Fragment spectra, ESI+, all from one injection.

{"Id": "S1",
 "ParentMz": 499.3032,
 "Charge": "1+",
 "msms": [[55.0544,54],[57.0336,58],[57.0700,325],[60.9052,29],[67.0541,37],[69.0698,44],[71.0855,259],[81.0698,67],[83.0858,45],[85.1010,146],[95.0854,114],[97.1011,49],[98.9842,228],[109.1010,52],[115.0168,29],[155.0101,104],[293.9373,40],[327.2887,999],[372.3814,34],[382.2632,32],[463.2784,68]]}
Tentatively the lipid LPG 17:0 (C23H47O9P, [M+H]+). tR 8.1 min.
Peaks:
55.0544: C4H7+
57.0336: C3H5O+
57.0700: C4H9+
69.0698: C5H9+
71.0855: C5H11+
81.0698: C6H9+
83.0858: C6H11+
85.1010: C6H13+
95.0854: C7H11+
97.1011: C7H13+
98.9842: H4O4P+
109.1010: C8H13+
155.0101: C3H8O5P+
327.2887: C20H39O3+ loss of C3H9O6P

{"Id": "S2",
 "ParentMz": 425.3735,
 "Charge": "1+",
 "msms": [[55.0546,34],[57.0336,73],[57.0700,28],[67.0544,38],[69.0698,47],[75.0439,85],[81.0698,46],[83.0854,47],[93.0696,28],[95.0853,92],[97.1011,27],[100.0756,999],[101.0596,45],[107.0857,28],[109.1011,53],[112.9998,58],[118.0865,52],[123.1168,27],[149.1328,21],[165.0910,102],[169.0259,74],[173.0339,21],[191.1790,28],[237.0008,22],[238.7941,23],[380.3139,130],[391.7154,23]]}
Ion formula probably C25H49N2O3+. tR 8.2 min.
Peaks:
57.0336: C3H5O+
69.0698: C5H9+
75.0439: C3H7O2+
81.0698: C6H9+
83.0854: C6H11+
95.0853: C7H11+
100.0756: C5H10NO+
101.0596: C5H9O2+
109.1011: C8H13+
118.0865: C5H12NO2+
165.0910: C10H13O2+
380.3139: C23H42NO3+ loss of C2H7N

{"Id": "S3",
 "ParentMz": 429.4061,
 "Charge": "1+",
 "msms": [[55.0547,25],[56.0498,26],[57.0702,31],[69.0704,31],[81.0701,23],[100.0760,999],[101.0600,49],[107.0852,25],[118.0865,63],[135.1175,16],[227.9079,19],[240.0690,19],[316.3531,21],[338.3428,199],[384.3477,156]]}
Ion formula probably C25H53N2O3+. This scan alone may not settle the call. tR 9.0 min.
Peaks:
100.0760: C5H10NO+
101.0600: C5H9O2+
118.0865: C5H12NO2+
338.3428: C22H44NO+ loss of C3H9NO2
384.3477: C23H46NO3+ loss of C2H7N

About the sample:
Sample origin: Mus musculus
MS platform: Q Exactive
Study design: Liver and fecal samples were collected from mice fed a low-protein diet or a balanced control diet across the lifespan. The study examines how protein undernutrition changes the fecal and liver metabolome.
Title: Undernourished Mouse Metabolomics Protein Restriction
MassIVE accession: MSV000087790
